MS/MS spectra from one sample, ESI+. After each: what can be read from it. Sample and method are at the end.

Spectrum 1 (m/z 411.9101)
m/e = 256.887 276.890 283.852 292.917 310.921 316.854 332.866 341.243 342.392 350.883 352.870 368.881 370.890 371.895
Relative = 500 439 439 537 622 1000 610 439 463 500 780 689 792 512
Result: Likely inorganic or metal-containing ion. Observed at 13.7 min.

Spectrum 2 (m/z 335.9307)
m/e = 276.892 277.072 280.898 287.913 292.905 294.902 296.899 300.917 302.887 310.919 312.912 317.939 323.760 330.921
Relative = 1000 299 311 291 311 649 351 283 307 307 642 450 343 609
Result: Tentative composition C6H5NNaO10P2+. Some main peaks are unassigned, so the spectrum may be mixed. Observed at 13.5 min.

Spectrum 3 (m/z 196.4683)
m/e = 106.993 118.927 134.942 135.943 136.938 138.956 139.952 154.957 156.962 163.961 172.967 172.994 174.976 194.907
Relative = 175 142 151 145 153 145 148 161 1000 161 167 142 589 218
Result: Unknown. Observed at 13.6 min.

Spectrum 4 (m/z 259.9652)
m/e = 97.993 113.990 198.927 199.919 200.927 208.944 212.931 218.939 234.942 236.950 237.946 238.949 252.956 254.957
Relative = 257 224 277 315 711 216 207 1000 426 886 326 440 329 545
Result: Likely inorganic or metal-containing ion. Observed at 13.9 min.

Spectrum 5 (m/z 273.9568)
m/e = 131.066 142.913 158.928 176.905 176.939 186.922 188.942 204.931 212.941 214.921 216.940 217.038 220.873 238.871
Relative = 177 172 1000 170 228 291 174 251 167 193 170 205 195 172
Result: Likely inorganic or metal-containing ion. Observed at 13.3 min.

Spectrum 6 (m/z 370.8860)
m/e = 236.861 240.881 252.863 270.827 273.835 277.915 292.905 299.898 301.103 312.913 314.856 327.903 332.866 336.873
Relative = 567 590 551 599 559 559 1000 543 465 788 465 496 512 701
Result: Likely inorganic or metal-containing ion. Observed at 13.7 min.

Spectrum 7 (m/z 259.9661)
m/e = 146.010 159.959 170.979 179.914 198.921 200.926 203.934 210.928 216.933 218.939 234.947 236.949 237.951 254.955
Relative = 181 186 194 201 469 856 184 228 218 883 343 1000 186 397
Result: Likely inorganic or metal-containing ion. Observed at 13.8 min.

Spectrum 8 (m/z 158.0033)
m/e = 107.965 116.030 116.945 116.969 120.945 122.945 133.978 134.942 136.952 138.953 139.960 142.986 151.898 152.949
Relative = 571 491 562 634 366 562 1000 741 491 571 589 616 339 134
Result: Likely inorganic or metal-containing ion. Observed at 13.6 min.

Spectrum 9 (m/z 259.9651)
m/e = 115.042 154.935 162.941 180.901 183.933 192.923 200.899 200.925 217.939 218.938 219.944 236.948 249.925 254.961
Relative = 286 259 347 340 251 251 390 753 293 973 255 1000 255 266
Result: Likely inorganic or metal-containing ion. Observed at 13.4 min.

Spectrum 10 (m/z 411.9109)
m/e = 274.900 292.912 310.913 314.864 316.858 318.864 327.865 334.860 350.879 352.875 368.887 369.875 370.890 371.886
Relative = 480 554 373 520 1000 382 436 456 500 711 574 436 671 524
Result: Likely inorganic or metal-containing ion. Observed at 13.7 min.

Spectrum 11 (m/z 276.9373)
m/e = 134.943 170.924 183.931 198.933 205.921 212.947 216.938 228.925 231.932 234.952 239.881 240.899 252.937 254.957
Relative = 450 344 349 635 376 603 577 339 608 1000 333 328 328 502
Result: Likely inorganic or metal-containing ion. Observed at 13.7 min.

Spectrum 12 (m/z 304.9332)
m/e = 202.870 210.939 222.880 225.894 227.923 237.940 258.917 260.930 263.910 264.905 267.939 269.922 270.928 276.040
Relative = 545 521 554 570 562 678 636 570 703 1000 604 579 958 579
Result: Likely inorganic or metal-containing ion. Observed at 13.7 min.

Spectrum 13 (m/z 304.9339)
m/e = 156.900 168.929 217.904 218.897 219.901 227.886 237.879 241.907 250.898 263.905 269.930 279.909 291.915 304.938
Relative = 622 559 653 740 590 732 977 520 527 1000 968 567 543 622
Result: Likely inorganic or metal-containing ion. Observed at 13.7 min.

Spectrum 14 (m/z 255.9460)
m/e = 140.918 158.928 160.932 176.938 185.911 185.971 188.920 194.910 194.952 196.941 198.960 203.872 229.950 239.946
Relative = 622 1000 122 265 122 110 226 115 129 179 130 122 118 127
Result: Likely inorganic or metal-containing ion. Observed at 13.3 min.

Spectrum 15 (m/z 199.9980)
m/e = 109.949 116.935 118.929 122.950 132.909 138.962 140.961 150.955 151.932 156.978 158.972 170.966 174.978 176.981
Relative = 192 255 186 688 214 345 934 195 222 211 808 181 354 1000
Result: Likely inorganic or metal-containing ion. Observed at 13.4 min.

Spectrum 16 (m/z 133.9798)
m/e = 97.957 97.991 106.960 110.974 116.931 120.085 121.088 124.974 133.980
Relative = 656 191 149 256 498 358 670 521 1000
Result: Likely inorganic or metal-containing ion. Observed at 13.7 min.

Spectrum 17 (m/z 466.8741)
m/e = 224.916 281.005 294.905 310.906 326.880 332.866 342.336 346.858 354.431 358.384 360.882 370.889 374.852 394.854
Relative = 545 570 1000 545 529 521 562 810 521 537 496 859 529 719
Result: Likely inorganic or metal-containing ion. Observed at 13.6 min.

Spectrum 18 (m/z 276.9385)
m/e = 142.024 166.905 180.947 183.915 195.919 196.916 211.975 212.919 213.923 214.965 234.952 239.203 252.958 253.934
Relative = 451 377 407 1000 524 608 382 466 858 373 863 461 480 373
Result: Likely inorganic or metal-containing ion. Observed at 13.9 min.

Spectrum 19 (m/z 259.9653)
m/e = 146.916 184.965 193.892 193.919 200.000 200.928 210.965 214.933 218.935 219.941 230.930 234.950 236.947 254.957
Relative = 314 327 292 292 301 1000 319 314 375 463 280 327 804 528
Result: Likely inorganic or metal-containing ion. Observed at 13.5 min.

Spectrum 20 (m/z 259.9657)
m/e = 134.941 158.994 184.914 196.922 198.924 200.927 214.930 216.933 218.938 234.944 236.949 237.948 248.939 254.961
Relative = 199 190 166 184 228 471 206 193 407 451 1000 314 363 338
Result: Likely inorganic or metal-containing ion. Observed at 13.6 min.

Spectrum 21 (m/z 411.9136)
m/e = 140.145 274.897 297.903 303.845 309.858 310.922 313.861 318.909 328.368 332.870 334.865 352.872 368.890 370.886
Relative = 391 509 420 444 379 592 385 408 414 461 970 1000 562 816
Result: Likely inorganic or metal-containing ion. Observed at 13.6 min.

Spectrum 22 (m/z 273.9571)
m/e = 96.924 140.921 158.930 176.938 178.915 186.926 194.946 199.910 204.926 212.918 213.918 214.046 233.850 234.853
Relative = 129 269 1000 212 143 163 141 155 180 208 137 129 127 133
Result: Likely inorganic or metal-containing ion. Observed at 13.3 min.

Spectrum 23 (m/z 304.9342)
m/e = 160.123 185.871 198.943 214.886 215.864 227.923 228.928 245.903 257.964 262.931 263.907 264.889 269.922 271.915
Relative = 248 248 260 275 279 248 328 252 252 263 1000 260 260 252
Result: Likely inorganic or metal-containing ion. Observed at 13.8 min.

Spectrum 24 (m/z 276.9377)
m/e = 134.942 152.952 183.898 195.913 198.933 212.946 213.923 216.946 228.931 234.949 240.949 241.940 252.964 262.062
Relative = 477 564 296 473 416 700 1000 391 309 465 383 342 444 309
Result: Likely inorganic or metal-containing ion. Observed at 13.7 min.

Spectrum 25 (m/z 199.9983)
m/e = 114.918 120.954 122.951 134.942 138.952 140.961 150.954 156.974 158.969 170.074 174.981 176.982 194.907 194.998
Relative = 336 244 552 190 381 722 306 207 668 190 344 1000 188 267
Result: Likely inorganic or metal-containing ion. Observed at 13.4 min.

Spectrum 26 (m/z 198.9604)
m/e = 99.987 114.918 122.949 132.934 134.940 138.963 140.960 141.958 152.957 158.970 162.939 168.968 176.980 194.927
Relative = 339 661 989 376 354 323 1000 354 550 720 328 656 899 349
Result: Likely inorganic or metal-containing ion. Observed at 13.3 min.

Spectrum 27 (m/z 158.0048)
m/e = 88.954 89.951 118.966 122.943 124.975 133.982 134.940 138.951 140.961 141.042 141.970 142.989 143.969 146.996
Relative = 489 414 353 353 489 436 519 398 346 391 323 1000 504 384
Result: Tentative composition C2H9NO3PS+. Some main peaks are unassigned, so the spectrum may be mixed. Observed at 13.6 min.

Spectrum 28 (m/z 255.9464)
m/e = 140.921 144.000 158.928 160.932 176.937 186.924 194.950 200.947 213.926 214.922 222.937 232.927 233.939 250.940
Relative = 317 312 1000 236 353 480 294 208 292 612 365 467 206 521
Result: Likely inorganic or metal-containing ion. Observed at 13.3 min.

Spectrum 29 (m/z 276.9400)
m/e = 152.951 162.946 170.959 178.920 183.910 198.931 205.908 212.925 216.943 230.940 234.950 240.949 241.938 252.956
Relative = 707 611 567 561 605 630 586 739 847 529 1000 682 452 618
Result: Likely inorganic or metal-containing ion. Observed at 13.6 min.

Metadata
Sample origin: Homo sapiens
Instrument: maXis
Preparation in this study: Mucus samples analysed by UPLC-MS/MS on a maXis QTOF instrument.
Material: sinus mucus
Project: CF sinusitis samples
